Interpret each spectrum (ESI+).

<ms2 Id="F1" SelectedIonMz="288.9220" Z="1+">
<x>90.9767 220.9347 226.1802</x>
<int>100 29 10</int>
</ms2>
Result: Reads as inorganic or metal-containing ion. Confidence 0.80. Retention 5.4 min.

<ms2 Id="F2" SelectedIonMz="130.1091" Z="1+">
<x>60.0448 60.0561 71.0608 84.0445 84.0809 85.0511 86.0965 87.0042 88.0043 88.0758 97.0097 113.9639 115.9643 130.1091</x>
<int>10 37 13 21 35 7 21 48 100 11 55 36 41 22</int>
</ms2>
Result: Best ion formula, uncertain: C4H12N5+. Much of the strong signal is not assigned to this ion. Retention 5.7 min.

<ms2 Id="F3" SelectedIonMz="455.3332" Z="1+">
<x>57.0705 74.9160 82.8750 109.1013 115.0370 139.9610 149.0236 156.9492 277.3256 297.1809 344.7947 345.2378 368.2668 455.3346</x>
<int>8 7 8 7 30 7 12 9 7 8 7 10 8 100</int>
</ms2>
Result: Composition C24H48NaO6+; not identified further. A better scan would help confirm this. Retention 6.0 min.

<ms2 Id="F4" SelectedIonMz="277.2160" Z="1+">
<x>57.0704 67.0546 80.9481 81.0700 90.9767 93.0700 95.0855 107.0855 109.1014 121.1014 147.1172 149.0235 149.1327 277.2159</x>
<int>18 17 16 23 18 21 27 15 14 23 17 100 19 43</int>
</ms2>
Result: Composition C18H29O2+; not identified further. Confidence 0.99. Retention 6.1 min.
Peaks: 277.2159 C18H29O2+ (precursor); 149.1327 C11H17+; 147.1172 C11H15+; 121.1014 C9H13+; 109.1014 C8H13+; 107.0855 C8H11+; 95.0855 C7H11+; 93.0700 C7H9+; 81.0700 C6H9+; 67.0546 C5H7+; 57.0704 C4H9+

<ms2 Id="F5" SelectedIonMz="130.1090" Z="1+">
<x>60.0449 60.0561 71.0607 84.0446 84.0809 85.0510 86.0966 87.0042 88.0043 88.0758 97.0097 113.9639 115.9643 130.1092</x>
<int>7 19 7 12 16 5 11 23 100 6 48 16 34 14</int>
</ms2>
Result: Best ion formula, uncertain: C4H12N5+. Much of the strong signal is not assigned to this ion. Retention 6.2 min.

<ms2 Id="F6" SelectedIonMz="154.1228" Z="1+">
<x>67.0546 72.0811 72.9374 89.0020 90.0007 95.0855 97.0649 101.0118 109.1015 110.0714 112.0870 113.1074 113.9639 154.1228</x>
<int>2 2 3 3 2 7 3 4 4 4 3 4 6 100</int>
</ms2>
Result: C9H16NO+; most likely C9H15NO as [M+H]+. No structure assigned. Retention 6.4 min.

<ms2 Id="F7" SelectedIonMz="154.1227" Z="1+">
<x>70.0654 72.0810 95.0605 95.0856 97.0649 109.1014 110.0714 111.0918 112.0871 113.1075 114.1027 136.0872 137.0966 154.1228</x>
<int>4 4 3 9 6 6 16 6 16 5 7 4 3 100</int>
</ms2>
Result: Best ion formula, uncertain: C9H16NO+. Retention 6.8 min.

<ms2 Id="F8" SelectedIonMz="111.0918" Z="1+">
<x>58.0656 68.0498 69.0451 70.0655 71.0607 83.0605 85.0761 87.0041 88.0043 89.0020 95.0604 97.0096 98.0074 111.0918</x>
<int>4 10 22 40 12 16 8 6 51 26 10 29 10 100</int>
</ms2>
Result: Composition C6H11N2+; not identified further. Retention 7.0 min.

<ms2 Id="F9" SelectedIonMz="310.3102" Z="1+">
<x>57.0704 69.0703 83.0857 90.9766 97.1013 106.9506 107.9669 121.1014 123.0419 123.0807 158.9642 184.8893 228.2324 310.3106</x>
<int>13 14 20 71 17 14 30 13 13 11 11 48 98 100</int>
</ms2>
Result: Tentatively N-cyclohexyltetradecanamide, CCCCCCCCCCCCCC(=O)NC1CCCCC1 or a related isomer (C20H39NO, [M+H]+). Retention 7.0 min.

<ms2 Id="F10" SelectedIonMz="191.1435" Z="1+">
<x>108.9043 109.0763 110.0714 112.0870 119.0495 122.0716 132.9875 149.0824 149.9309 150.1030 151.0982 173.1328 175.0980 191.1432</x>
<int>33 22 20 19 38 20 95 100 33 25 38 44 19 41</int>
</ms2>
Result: Best ion formula, uncertain: C13H19O+. Retention 7.1 min.

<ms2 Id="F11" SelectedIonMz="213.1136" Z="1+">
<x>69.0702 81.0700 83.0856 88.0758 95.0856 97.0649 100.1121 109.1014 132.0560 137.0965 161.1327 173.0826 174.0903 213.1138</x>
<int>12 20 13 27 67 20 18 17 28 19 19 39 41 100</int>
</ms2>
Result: Candidate ion formulas, none certain: C12H13N4+ (74% of fragment height). If right, neutral C12H12N4, [M+H]+. Assuming C12H13N4+: fragments: 173.0826 C9H9N4+, 132.0560 C7H6N3+, 81.0700 C6H9+, 69.0702 C5H9+. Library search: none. Retention 7.3 min.

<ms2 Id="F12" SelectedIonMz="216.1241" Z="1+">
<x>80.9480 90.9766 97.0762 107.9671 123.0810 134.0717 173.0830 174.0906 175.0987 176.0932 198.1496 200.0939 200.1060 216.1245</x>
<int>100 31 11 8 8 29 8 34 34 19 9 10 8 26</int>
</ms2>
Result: Best ion formula, uncertain: C11H14N5+. This spectrum alone may not be enough to confirm it. Retention 7.4 min.

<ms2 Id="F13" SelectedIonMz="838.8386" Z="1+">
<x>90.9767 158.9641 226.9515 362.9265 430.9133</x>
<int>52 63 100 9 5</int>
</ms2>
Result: Reads as salt cluster ion (C12H12O24Na13+). A better scan would help confirm this. Confidence 0.77. Retention 8.2 min.

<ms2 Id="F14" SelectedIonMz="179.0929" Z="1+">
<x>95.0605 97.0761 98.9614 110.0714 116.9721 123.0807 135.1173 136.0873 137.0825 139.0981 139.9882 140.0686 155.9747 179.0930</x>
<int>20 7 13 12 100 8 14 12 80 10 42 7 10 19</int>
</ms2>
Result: Composition C8H11N4O+; not identified further. A better scan would help confirm this. Much of the strong signal is not assigned to this ion. Retention 8.3 min.

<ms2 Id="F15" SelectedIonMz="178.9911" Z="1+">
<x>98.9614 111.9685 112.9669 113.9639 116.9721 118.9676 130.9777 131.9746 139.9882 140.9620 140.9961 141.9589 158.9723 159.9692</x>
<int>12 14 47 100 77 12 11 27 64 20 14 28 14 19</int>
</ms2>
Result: Reads as inorganic or metal-containing ion. Confidence 0.80. Retention 8.3 min.

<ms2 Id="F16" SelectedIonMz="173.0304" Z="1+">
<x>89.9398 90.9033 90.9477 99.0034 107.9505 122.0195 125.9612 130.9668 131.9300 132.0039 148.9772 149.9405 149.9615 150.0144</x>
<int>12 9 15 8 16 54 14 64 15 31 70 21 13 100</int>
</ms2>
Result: Reads as inorganic or metal-containing ion. Confidence 0.80. Retention 8.5 min.
